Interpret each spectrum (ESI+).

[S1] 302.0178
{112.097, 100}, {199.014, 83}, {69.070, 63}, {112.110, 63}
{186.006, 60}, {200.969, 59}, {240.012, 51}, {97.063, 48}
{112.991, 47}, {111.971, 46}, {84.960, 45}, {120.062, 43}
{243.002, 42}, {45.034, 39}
Fragments with one fitting formula: 69.070 C5H9+, 45.034 C2H5O+.

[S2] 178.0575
{119.049, 100}, {167.907, 77}, {133.035, 63}, {91.053, 49}
{58.066, 48} C3H8N+ loss of C3HN2NaO2, {70.065, 38} C4H8N+ loss of C2HN2NaO2, {167.963, 5}
Likely histidine, NC(Cc1c[nH]cn1)C(=O)O (C6H9N3O2, [M+Na]+). Class: Carboxylic acids and derivatives. (p = 0.83).
Candidates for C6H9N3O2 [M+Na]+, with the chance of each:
  histidine, NC(Cc1c[nH]cn1)C(=O)O 0.83
  NC(Cc1cn2n1C2)C(=O)O 0.03
  not listed 0.14

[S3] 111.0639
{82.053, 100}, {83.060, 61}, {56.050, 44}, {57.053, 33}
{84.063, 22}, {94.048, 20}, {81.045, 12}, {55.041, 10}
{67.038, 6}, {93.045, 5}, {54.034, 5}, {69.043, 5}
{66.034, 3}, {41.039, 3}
No annotation.

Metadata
Sample origin: Homo sapiens
Acquired on: 6545 Q-TOF LC/MS
Title: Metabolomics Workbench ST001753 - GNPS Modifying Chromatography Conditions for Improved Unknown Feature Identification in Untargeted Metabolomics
Keywords: GNPS
